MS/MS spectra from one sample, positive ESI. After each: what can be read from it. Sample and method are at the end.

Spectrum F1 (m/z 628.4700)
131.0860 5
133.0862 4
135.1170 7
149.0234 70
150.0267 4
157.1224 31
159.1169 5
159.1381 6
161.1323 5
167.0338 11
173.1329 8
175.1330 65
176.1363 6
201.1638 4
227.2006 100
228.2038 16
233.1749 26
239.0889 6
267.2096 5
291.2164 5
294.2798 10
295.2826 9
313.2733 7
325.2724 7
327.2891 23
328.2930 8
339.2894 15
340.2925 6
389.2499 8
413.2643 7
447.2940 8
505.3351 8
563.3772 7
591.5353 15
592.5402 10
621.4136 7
Low-mass fragments fit 173.1329 C13H17+, 135.1170 C10H15+, 131.0860 C10H11+. Formula: undetermined. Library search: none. RT = 60.8 min

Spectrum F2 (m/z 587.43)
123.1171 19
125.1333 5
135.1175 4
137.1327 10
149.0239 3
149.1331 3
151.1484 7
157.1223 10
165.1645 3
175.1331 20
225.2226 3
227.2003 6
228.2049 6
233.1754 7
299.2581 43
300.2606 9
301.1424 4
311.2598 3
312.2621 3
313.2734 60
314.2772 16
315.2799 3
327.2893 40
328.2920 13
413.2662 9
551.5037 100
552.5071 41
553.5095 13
Low-mass fragments fit 151.1484 C11H19+, 137.1327 C10H17+, 123.1171 C9H15+. Formula: undetermined. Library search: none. RT = 60.9 min

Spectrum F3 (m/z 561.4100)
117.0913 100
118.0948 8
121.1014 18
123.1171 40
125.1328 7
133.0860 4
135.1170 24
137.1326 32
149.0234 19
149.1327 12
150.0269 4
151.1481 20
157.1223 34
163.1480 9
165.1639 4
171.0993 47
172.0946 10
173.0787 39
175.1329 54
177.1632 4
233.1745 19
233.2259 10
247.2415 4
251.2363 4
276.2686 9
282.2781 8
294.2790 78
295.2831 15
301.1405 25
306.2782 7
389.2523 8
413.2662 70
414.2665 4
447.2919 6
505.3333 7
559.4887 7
Low-mass fragments fit 149.1327 C11H17+, 137.1326 C10H17+, 135.1170 C10H15+, 125.1328 C9H17+, 123.1171 C9H15+, 121.1014 C9H13+, 117.0913 C6H13O2+. Formula: undetermined. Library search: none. RT = 60.8 min

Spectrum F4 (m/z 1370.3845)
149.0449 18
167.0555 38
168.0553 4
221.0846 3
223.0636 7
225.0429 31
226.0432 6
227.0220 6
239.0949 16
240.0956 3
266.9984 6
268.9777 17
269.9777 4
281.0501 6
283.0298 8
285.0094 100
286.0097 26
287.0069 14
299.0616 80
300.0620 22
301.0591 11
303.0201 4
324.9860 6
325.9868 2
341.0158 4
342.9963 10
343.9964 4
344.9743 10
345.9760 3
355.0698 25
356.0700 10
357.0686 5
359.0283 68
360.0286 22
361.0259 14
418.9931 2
Reads as siloxane background ion. Estimated probability 0.95. RT = 60.9 min

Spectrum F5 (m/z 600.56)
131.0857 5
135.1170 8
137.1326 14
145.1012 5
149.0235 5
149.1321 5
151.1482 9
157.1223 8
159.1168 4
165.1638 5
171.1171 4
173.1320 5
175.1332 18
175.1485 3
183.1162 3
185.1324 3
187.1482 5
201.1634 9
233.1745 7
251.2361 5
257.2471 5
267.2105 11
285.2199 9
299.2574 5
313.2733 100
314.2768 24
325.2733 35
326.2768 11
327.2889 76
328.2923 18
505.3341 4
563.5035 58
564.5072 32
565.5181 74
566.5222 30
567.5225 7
Low-mass fragments fit 151.1482 C11H19+, 137.1326 C10H17+, 135.1170 C10H15+, 131.0857 C10H11+. Formula: undetermined. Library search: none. RT = 60.8 min

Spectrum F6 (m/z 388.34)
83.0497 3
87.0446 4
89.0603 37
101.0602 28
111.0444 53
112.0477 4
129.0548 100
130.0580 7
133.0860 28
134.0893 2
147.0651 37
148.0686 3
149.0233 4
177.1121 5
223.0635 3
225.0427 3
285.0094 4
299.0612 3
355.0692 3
Low-mass fragments fit 129.0548 C6H9O3+, 111.0444 C6H7O2+, 101.0602 C5H9O2+, 89.0603 C4H9O2+. Possible markers: 89.0603 (polyethylene glycol unit). Formula: undetermined. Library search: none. RT = 60.8 min

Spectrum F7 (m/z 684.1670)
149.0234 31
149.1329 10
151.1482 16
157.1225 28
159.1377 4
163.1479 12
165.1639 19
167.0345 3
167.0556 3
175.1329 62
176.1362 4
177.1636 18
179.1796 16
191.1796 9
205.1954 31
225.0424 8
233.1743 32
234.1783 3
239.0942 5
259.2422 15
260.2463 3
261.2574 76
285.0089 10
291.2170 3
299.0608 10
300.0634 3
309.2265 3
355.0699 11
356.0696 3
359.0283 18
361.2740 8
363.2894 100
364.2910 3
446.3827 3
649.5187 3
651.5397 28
Low-mass fragments fit 151.1482 C11H19+, 149.1329 C11H17+. Formula: undetermined. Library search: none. RT = 60.9 min

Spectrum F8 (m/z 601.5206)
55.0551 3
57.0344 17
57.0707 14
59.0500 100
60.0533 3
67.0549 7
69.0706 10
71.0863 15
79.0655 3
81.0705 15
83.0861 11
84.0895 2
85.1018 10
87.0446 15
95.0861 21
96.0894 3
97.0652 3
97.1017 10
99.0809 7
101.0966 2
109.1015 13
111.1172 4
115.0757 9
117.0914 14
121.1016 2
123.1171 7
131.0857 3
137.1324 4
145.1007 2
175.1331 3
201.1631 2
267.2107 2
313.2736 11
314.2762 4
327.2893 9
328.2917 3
Low-mass fragments fit 123.1171 C9H15+, 117.0914 C6H13O2+, 115.0757 C6H11O2+, 109.1015 C8H13+, 99.0809 C6H11O+, 97.1017 C7H13+, 95.0861 C7H11+, 87.0446 C4H7O2+, 85.1018 C6H13+, 83.0861 C6H11+, 81.0705 C6H9+, 71.0863 C5H11+, 69.0706 C5H9+, 67.0549 C5H7+, 59.0500 C3H7O+, 57.0707 C4H9+. Formula: undetermined. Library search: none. RT = 60.8 min

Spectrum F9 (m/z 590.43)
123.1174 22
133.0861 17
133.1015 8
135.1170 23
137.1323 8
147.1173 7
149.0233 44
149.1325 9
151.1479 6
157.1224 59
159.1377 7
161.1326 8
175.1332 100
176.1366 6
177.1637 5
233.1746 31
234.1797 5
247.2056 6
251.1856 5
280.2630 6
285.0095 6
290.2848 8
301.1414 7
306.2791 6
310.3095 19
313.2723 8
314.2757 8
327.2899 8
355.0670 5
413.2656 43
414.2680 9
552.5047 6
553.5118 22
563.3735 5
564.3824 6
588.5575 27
Low-mass fragments fit 161.1326 C12H17+, 147.1173 C11H15+, 135.1170 C10H15+, 123.1174 C9H15+. Formula: undetermined. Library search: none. RT = 60.9 min

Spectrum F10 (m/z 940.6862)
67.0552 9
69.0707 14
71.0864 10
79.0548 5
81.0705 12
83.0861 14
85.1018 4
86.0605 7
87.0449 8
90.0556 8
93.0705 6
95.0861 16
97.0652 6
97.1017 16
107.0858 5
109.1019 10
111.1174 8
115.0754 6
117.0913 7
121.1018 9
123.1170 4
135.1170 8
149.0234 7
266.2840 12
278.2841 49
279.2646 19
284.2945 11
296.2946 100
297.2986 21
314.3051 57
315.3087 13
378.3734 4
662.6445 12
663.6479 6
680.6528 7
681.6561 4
Low-mass fragments fit 135.1170 C10H15+, 121.1018 C9H13+, 117.0913 C6H13O2+, 115.0754 C6H11O2+, 111.1174 C8H15+, 109.1019 C8H13+, 107.0858 C8H11+, 97.1017 C7H13+, 97.0652 C6H9O+, 95.0861 C7H11+, 93.0705 C7H9+, 90.0556 C3H8NO2+, 87.0449 C4H7O2+, 86.0605 C4H8NO+, 83.0861 C6H11+, 81.0705 C6H9+, 79.0548 C6H7+, 71.0864 C5H11+, 69.0707 C5H9+. Formula: undetermined. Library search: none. RT = 60.8 min

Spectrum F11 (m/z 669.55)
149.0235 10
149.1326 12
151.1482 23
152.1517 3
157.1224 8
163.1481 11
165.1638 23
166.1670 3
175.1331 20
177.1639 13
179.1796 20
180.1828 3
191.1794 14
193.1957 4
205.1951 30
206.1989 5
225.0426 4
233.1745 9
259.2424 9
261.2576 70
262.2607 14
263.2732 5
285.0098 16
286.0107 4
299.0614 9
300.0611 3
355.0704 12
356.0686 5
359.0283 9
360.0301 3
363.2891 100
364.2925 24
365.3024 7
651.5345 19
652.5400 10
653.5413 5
Low-mass fragments fit 151.1482 C11H19+, 149.1326 C11H17+. Formula: undetermined. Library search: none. RT = 60.8 min

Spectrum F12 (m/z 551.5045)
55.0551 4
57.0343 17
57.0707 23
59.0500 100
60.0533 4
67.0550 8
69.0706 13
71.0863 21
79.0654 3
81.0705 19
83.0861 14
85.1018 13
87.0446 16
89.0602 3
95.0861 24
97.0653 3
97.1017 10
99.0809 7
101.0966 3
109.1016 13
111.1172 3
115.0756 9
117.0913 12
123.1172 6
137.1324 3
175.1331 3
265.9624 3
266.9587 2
Low-mass fragments fit 123.1172 C9H15+, 117.0913 C6H13O2+, 115.0756 C6H11O2+, 109.1016 C8H13+, 99.0809 C6H11O+, 97.1017 C7H13+, 95.0861 C7H11+, 87.0446 C4H7O2+, 85.1018 C6H13+, 83.0861 C6H11+, 81.0705 C6H9+, 71.0863 C5H11+, 69.0706 C5H9+, 67.0550 C5H7+, 59.0500 C3H7O+, 57.0707 C4H9+, 57.0343 C3H5O+. Formula: undetermined. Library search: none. RT = 60.8 min

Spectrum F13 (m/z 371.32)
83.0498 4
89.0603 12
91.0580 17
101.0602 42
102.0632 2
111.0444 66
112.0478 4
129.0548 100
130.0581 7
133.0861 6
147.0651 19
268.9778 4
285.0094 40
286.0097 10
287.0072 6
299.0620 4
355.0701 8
Low-mass fragments fit 129.0548 C6H9O3+, 111.0444 C6H7O2+, 101.0602 C5H9O2+, 89.0603 C4H9O2+. Formula: undetermined. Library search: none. RT = 60.9 min

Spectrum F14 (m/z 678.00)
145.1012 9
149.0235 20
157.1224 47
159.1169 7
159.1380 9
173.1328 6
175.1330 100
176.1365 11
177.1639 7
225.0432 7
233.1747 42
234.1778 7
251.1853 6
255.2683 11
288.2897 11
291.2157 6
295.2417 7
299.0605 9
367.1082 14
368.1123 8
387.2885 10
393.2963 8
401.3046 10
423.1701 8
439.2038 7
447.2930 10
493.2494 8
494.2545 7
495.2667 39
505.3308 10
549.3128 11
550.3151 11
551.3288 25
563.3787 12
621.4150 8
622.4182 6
Low-mass fragments fit 173.1328 C13H17+, 145.1012 C11H13+. Formula: undetermined. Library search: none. RT = 60.8 min

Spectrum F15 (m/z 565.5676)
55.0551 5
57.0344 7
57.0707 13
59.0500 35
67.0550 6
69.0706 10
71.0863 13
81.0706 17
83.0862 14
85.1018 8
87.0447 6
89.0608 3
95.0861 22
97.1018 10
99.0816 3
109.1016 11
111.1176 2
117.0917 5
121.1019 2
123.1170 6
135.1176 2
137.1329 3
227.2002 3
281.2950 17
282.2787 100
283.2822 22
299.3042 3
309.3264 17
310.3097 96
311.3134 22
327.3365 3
Low-mass fragments fit 123.1170 C9H15+, 109.1016 C8H13+, 97.1018 C7H13+, 95.0861 C7H11+, 87.0447 C4H7O2+, 85.1018 C6H13+, 83.0862 C6H11+, 81.0706 C6H9+, 71.0863 C5H11+, 69.0706 C5H9+, 67.0550 C5H7+, 59.0500 C3H7O+, 57.0707 C4H9+. Formula: undetermined. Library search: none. RT = 60.8 min

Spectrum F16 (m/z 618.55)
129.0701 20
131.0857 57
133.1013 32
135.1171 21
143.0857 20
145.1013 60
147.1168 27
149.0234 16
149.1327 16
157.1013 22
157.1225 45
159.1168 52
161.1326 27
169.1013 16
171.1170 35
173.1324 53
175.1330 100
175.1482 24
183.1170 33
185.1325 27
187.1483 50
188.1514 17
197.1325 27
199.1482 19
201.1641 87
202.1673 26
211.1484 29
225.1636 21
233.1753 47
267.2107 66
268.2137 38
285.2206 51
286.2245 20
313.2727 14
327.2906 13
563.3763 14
Low-mass fragments fit 171.1170 C13H15+, 169.1013 C13H13+, 161.1326 C12H17+, 157.1013 C12H13+, 149.1327 C11H17+, 145.1013 C11H13+, 143.0857 C11H11+, 135.1171 C10H15+, 131.0857 C10H11+, 129.0701 C10H9+. Formula: undetermined. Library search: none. RT = 60.8 min

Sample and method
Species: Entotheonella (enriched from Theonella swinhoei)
Acquired on: Q Exactive
Study: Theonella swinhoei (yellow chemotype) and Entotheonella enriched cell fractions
